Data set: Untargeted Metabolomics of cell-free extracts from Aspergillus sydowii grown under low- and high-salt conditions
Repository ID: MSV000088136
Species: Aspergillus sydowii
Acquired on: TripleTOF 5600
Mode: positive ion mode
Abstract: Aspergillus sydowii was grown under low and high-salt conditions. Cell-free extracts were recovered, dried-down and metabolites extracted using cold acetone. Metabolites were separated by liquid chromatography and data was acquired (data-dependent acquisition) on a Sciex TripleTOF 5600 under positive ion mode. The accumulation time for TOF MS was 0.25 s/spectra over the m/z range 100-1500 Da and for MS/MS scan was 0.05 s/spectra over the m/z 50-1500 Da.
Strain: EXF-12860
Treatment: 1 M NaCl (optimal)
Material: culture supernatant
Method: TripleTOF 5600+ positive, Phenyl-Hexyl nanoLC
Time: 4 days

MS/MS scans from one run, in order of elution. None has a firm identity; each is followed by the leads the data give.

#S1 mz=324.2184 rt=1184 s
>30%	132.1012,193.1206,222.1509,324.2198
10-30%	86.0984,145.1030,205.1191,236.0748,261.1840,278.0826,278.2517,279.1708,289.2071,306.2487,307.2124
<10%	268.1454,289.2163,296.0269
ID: Tentatively JA-L-Ile, CCC=CCC1C(=O)CCC1CC(=O)NC(C(=O)O)C(C)CC or a related isomer (C18H29NO4, [M+H]+).

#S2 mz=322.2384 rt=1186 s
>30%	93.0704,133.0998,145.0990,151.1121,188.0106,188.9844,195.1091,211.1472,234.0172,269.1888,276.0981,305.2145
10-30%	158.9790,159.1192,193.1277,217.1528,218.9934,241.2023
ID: Best ion formula, uncertain: C19H32NO3+. This scan alone may not settle the call.

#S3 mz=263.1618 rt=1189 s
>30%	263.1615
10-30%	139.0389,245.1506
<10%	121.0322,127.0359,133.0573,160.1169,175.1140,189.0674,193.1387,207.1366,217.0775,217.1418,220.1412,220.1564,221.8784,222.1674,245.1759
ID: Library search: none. No confident formula. Neutral losses: H2O to 245.1506, HNCO to 220.1564.

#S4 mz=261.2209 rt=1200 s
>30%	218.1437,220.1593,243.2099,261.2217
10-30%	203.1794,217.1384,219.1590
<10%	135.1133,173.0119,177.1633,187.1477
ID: Best ion formula, uncertain: C18H29O+.

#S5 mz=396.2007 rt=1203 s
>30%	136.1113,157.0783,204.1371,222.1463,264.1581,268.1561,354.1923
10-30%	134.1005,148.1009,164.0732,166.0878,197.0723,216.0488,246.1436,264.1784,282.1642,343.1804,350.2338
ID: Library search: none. No confident formula. Neutral losses: C2H2O to 354.1923, C5H8O4 to 264.1581.

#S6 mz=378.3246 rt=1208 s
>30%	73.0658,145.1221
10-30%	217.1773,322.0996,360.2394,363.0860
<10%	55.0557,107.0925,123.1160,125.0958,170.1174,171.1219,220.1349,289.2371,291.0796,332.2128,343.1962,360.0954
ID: C20H44NO5+; most likely C20H40O5 as [M+NH4]+. No structure assigned. This scan alone may not settle the call. Confidence 0.72.
Peak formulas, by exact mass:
- 289.2371 C16H33O4+ (C4H11NO lost)
- 170.1174 C9H16NO2+
- 145.1221 C8H17O2+
- 125.0958 C8H13O+
- 123.1160 C9H15+
- 73.0658 C4H9O+
Ranked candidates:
- 37% 1,6,11,16,21-pentaoxacyclopentacosane, C1CCOCCCCOCCCCOCCCCOCCCCOC1 as [M+NH4]+
- 9% 4-[4-[4-[4-(4-aminobutoxy)butoxy]butoxy]butoxy]butan-1-ol, NCCCCOCCCCOCCCCOCCCCOCCCCO as [M+H]+
- 54% something else

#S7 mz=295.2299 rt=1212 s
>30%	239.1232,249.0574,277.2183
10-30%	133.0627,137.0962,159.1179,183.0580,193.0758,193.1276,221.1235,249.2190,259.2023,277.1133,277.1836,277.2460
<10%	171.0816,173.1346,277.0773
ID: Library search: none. No confident formula. Neutral losses: H2O to 277.2183.

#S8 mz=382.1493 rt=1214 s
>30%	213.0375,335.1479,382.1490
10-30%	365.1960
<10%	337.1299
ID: Best ion formula, uncertain: C16H25NNaO8+. Confidence 0.64.
Peak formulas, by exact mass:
- 382.1490 C16H25NNaO8+ (precursor)
- 213.0375 C7H10NaO6+

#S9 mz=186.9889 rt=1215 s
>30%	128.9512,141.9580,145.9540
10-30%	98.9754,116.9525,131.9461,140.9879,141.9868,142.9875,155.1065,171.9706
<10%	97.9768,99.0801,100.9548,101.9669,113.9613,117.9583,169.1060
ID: Likely inorganic or metal-containing ion. Confidence 0.80.

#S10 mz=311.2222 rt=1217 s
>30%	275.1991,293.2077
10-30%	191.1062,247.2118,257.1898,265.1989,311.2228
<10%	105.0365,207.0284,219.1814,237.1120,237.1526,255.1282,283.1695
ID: C18H31O4+; most likely C18H30O4 as [M+H]+. No structure assigned.

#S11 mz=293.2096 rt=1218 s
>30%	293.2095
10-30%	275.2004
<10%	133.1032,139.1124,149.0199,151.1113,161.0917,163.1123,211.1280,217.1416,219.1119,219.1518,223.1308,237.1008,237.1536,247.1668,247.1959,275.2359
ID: C18H29O3+; most likely C18H28O3 as [M+H]+. No structure assigned. This scan alone may not settle the call. Confidence 0.77.
Peak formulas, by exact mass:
- 293.2095 C18H29O3+ (precursor)
- 275.2004 C18H27O2+ (H2O lost)
- 163.1123 C11H15O+
- 151.1113 C10H15O+
- 139.1124 C9H15O+

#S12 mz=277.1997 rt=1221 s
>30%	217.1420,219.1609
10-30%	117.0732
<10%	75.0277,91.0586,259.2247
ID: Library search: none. Formula candidates: C14H29O5+, score 0.38.

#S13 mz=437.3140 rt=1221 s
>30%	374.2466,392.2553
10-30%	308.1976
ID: Best ion formula, uncertain: C23H41N4O4+. Confidence 0.54.
Peak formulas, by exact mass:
- 392.2553 C21H34N3O4+ (C2H7N lost)
- 374.2466 C21H32N3O3+ (C2H9NO lost)
- 308.1976 C16H26N3O3+

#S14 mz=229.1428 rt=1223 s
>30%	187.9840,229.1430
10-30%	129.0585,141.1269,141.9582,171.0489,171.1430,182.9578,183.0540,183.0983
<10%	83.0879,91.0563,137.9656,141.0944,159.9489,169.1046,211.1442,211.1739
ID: Best ion formula, uncertain: C12H21O4+. The call may need more than this one scan.

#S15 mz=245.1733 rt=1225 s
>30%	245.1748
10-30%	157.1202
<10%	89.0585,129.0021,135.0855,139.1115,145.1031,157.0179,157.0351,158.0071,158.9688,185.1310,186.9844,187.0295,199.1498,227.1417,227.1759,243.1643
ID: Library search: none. No confident formula. Fragments with one fitting formula: 89.0585 C4H9O2+. Possible markers: 89.0585 (polyethylene glycol unit).

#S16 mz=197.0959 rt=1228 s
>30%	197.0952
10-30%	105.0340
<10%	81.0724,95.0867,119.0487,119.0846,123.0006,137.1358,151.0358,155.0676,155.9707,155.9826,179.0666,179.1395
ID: C14H13O+; most likely C14H12O as [M+H]+. No structure assigned.

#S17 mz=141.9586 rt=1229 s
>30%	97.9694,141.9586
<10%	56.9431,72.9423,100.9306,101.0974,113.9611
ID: Likely inorganic or metal-containing ion. Confidence 0.80.

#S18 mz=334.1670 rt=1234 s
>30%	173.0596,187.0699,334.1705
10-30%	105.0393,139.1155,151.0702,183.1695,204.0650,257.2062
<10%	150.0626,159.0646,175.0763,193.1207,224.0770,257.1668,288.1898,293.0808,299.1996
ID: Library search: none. No confident formula.

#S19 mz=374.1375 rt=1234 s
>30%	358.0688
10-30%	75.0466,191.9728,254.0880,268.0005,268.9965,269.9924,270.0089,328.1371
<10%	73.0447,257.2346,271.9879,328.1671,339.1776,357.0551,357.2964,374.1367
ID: Best ion formula, uncertain: C21H21NNaO4+. Another ion of the same compound would help confirm this. Much of the strong signal is not assigned to this ion.

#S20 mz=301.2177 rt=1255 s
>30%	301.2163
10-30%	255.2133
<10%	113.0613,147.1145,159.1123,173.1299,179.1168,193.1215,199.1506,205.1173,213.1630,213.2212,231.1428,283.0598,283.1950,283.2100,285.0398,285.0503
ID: C20H29O2+; most likely C20H28O2 as [M+H]+. No structure assigned. Confidence 0.77.
Peak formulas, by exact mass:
- 301.2163 C20H29O2+ (precursor)
- 255.2133 C19H27+ (CH2O2 lost)
- 213.1630 C16H21+ (C4H8O2 lost)
- 193.1215 C12H17O2+

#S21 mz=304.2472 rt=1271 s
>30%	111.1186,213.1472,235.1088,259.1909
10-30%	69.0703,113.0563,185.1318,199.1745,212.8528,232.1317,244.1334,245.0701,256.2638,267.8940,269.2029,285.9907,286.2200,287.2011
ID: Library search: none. No confident formula. Neutral losses: C2H7N to 259.1909. Fragments with one fitting formula: 69.0703 C5H9+.

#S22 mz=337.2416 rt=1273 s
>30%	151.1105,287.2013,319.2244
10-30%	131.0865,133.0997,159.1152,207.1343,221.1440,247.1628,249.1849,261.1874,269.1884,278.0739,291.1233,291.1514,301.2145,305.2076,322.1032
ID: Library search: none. No confident formula. Fragments with one fitting formula: 131.0865 C10H11+.

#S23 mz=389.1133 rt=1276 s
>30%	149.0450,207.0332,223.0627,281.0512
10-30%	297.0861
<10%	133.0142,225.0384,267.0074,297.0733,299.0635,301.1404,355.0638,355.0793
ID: Likely siloxane background ion. Confidence 0.95.

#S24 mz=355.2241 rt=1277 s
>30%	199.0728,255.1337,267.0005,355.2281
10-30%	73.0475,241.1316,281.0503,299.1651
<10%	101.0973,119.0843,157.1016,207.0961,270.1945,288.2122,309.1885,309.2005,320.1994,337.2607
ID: Likely siloxane background ion. Confidence 0.95.

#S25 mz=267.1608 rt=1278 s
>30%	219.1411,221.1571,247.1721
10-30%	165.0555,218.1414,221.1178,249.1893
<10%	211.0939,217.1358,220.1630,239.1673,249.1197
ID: C15H23O4+; most likely C15H22O4 as [M+H]+. No structure assigned.
